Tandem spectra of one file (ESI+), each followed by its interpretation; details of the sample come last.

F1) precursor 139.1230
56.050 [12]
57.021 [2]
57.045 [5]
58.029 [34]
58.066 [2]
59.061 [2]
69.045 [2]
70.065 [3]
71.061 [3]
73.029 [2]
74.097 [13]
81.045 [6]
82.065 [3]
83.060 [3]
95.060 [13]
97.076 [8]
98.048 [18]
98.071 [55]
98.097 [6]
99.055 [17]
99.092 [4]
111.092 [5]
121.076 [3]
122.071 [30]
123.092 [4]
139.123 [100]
Ion formula probably C8H15N2+. A better scan would help confirm this. Some main peaks are unassigned, so the spectrum may be mixed. Retention 7.3 min.

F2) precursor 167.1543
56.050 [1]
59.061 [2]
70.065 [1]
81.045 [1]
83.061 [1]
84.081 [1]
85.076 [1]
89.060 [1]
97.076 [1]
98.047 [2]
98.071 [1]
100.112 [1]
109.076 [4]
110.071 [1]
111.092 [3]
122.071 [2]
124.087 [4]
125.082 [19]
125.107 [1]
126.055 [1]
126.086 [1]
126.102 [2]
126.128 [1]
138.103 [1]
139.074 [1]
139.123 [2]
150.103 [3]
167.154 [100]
Ion formula probably C10H19N2+. A better scan would help confirm this. Retention 7.4 min.

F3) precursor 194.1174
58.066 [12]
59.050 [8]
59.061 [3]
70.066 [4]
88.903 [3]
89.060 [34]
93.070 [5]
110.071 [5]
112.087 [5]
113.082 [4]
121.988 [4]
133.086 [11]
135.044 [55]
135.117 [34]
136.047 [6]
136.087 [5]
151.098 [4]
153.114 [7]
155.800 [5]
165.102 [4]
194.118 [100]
Composition C11H16NO2+; not identified further. A better scan would help confirm this. Retention 7.0 min.
Peaks:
- 58.066 = C3H8N+ loss of C8H8O2
- 59.050 = C3H7O+ loss of C8H9NO
- 70.066 = C4H8N+ loss of C7H8O2
- 93.070 = C7H9+ loss of C4H7NO2
- 135.044 = C8H7O2+ loss of C3H9N
- 135.117 = C10H15+ loss of CHNO2
- 194.118 = C11H16NO2+ (precursor)
Possible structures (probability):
- 0.20 (3-carboxyphenyl)methyl-trimethylazanium, C[N+](C)(C)Cc1cccc(C(=O)O)c1 as [M]+
- 0.15 (4-carboxyphenyl)methyl-trimethylazanium, C[N+](C)(C)Cc1ccc(C(=O)O)cc1 as [M]+
- 0.10 1,3-Benzodioxolylbutanamine, CCC(N)Cc1ccc2c(c1)OCO2 as [M+H]+
- 0.55 other

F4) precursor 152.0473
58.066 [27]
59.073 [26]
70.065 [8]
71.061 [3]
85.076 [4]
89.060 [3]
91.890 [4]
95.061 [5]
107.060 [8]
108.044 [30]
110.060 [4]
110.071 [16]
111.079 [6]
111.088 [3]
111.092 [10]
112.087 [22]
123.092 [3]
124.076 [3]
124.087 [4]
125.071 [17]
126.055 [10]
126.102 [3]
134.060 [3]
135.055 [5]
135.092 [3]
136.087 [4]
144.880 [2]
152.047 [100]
Ion formula probably C6H11KNO+. Another ion of the same compound would help confirm this. Retention 6.9 min.

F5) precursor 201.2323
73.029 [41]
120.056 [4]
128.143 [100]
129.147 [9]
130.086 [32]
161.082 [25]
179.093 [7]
Ion formula probably C12H29N2+. The call may need more than this one scan. Retention 7.4 min.
Peaks:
- 128.143 = C8H18N+ loss of C4H11N
Possible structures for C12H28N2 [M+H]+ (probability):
- 0.29 N,N,N',N'-tetraethylbutane-1,4-diamine, CCN(CC)CCCCN(CC)CC
- 0.71 other

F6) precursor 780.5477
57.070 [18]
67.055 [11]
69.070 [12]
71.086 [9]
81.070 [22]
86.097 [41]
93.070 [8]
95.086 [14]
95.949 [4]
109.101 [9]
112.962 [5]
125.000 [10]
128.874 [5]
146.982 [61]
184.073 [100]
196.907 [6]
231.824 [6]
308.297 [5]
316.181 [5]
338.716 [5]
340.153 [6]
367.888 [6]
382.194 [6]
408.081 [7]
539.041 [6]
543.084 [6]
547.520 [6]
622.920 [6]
Small ions: 109.101 C8H13+, 95.086 C7H11+, 93.070 C7H9+, 86.097 C5H12N+, 81.070 C6H9+, 71.086 C5H11+, 69.070 C5H9+, 67.055 C5H7+, 57.070 C4H9+. Retention 6.9 min.

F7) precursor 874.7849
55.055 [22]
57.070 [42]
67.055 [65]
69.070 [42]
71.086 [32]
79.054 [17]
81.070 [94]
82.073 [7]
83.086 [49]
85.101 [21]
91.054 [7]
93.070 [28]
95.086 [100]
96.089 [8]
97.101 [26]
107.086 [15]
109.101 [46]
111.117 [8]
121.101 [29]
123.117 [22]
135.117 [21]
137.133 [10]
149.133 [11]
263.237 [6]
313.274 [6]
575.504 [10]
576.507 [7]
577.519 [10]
Ion formula probably C55H104NO6+. Retention 7.3 min.
Peaks:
- 55.055 = C4H7+
- 57.070 = C4H9+
- 67.055 = C5H7+
- 69.070 = C5H9+
- 71.086 = C5H11+
- 79.054 = C6H7+
- 81.070 = C6H9+
- 83.086 = C6H11+
- 85.101 = C6H13+
- 91.054 = C7H7+
- 93.070 = C7H9+
- 95.086 = C7H11+
- 97.101 = C7H13+
- 107.086 = C8H11+
- 109.101 = C8H13+
- 111.117 = C8H15+
- 121.101 = C9H13+
- 123.117 = C9H15+
- 135.117 = C10H15+
- 137.133 = C10H17+
- 149.133 = C11H17+
- 263.237 = C18H31O+
- 313.274 = C19H37O3+
- 575.504 = C37H67O4+
- 577.519 = C37H69O4+

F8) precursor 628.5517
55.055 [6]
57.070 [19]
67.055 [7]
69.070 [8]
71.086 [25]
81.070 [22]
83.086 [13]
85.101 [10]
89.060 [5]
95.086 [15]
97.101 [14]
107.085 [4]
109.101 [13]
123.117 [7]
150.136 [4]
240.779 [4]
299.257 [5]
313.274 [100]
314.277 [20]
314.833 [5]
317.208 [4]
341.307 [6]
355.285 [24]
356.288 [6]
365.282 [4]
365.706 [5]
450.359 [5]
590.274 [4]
Ion C37H74NO6+, likely [M+NH4]+ of C37H70O6; structure open. Retention 7.4 min.
Peaks:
- 55.055 = C4H7+
- 57.070 = C4H9+
- 67.055 = C5H7+
- 69.070 = C5H9+
- 71.086 = C5H11+
- 81.070 = C6H9+
- 83.086 = C6H11+
- 85.101 = C6H13+
- 95.086 = C7H11+
- 97.101 = C7H13+
- 107.085 = C8H11+
- 109.101 = C8H13+
- 123.117 = C9H15+
- 299.257 = C18H35O3+
- 313.274 = C19H37O3+
- 355.285 = C21H39O4+

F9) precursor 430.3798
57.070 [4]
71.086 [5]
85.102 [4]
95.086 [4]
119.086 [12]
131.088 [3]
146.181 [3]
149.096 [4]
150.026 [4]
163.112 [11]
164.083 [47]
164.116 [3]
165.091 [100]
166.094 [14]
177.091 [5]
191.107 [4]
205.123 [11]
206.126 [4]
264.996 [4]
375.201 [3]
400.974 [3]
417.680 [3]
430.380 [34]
Small ions: 165.091 C10H13O2+, 163.112 C11H15O+, 119.086 C9H11+, 71.086 C5H11+. Retention 7.2 min.

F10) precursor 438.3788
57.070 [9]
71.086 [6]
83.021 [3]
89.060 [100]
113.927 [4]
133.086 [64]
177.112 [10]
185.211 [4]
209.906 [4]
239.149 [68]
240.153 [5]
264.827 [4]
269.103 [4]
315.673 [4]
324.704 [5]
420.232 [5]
Ion C23H52NO6+, likely [M+NH4]+ of C23H48O6; structure open. Retention 7.0 min.
Peaks:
- 57.070 = C4H9+
- 71.086 = C5H11+
- 239.149 = C10H23O6+ loss of C13H29N
Possible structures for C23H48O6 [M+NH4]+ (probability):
- 0.13 2-[2-[2-[2-(2-tridecoxyethoxy)ethoxy]ethoxy]ethoxy]ethanol, CCCCCCCCCCCCCOCCOCCOCCOCCOCCO
- 0.08 CCCCCCCCCCCC(C)OCCOCCOCCOCCOCCO (in silico)
- 0.03 CCCCCCCC(CCCCC)OCCOCCOCCOCCOCCO
- 0.76 other

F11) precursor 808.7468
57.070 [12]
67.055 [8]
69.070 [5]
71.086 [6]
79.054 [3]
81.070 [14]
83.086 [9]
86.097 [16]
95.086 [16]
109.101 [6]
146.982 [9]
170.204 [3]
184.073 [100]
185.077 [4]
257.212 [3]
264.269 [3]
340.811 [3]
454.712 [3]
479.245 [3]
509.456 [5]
Small ions: 109.101 C8H13+, 95.086 C7H11+, 86.097 C5H12N+, 83.086 C6H11+, 81.070 C6H9+, 71.086 C5H11+, 69.070 C5H9+, 67.055 C5H7+, 57.070 C4H9+. Retention 7.1 min.

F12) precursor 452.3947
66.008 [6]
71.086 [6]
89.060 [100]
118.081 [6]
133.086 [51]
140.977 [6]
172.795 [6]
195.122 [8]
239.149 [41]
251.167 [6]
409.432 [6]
[M+NH4]+ of C24H50O6; probably CCCCCCCCCCCCCCOCCOCCOCCOCCOCCO or a near isomer. Likely class: Organooxygen compounds. Retention 7.1 min.
Peaks:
- 71.086 = C5H11+
- 195.122 = C8H19O5+
- 239.149 = C10H23O6+
Possible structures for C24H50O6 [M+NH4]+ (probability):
- 0.73 CCCCCCCCCCCCCCOCCOCCOCCOCCOCCO
- 0.27 other

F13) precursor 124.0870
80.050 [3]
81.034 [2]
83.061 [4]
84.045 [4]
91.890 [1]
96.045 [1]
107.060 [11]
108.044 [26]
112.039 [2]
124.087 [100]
Ion C6H10N3+, likely [M+H]+ of C6H9N3; structure open. Retention 6.8 min.

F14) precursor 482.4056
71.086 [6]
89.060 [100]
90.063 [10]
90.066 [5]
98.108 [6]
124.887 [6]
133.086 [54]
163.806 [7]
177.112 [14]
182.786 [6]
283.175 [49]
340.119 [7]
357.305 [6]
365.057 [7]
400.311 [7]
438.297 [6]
Ion C25H56NO7+, likely [M+NH4]+ of C25H52O7; structure open. Retention 7.2 min.
Peaks:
- 71.086 = C5H11+
- 283.175 = C12H27O7+ loss of C13H29N
Possible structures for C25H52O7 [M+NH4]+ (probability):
- 0.28 CCCCCCCCCCCCCOCCOCCOCCOCCOCCOCCO
- 0.06 CCCCCCCCCCCC(C)OCCOCCOCCOCCOCCOCCO (in silico)
- 0.66 other

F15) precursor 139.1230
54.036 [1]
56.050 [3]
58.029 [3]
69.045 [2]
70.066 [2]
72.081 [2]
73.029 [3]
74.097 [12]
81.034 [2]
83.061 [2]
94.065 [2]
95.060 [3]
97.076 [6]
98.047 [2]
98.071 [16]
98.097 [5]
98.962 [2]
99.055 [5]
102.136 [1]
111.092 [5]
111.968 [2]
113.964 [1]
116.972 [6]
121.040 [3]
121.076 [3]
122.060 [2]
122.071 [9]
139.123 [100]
Ion formula probably C8H15N2+. A better scan would help confirm this. Retention 6.9 min.

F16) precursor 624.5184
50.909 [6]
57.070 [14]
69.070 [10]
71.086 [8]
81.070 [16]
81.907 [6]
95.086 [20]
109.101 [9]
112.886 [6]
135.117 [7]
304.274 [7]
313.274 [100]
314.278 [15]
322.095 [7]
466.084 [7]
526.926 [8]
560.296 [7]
Ion formula probably C37H70NO6+. Retention 7.4 min.
Peaks:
- 57.070 = C4H9+
- 69.070 = C5H9+
- 71.086 = C5H11+
- 81.070 = C6H9+
- 95.086 = C7H11+
- 109.101 = C8H13+
- 135.117 = C10H15+
- 313.274 = C19H37O3+

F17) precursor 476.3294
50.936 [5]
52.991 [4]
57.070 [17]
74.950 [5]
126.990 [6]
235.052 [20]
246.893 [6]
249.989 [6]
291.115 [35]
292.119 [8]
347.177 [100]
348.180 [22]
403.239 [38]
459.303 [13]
Tentatively bis(2,4-ditert-butylphenyl) hydrogen phosphite, CC(C)(C)c1ccc(OP(O)Oc2ccc(C(C)(C)C)cc2C(C)(C)C)c(C(C)(C)C)c1 (C28H43O3P, [M+NH4]+). Retention 7.4 min.
Peaks:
- 57.070 = C4H9+
- 235.052 = C12H12O3P+
- 291.115 = C16H20O3P+ loss of C12H27N
- 347.177 = C20H28O3P+ loss of C8H19N
- 403.239 = C24H36O3P+ loss of C4H11N
- 459.303 = C28H44O3P+ loss of NH3
Possible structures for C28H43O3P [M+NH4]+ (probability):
- 0.58 bis(2,4-ditert-butylphenyl) hydrogen phosphite, CC(C)(C)c1ccc(OP(O)Oc2ccc(C(C)(C)C)cc2C(C)(C)C)c(C(C)(C)C)c1
- 0.42 other

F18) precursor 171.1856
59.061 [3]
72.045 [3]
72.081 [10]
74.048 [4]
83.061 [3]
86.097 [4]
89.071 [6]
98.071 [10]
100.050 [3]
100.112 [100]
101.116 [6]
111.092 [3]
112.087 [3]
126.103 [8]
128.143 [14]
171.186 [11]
Ion C10H23N2+, likely [M+H]+ of C10H22N2; structure open. Retention 7.6 min.
Peaks:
- 72.081 = C4H10N+ loss of C6H13N
- 100.112 = C6H14N+ loss of C4H9N
- 128.143 = C8H18N+ loss of C2H5N
- 171.186 = C10H23N2+ (precursor)

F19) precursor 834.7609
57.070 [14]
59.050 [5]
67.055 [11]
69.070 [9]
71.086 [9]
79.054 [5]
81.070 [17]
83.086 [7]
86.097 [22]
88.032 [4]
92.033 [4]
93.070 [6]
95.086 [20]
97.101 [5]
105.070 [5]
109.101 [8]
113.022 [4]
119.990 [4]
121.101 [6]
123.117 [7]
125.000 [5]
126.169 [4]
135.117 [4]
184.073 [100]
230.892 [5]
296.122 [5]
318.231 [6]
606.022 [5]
Small ions: 123.117 C9H15+, 121.101 C9H13+, 109.101 C8H13+, 97.101 C7H13+, 95.086 C7H11+, 93.070 C7H9+, 86.097 C5H12N+, 83.086 C6H11+, 81.070 C6H9+, 71.086 C5H11+, 69.070 C5H9+, 67.055 C5H7+, 59.050 C3H7O+, 57.070 C4H9+. Retention 7.1 min.

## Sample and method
Acquired on: Q Exactive
Run type: blank
Method: no injection blank
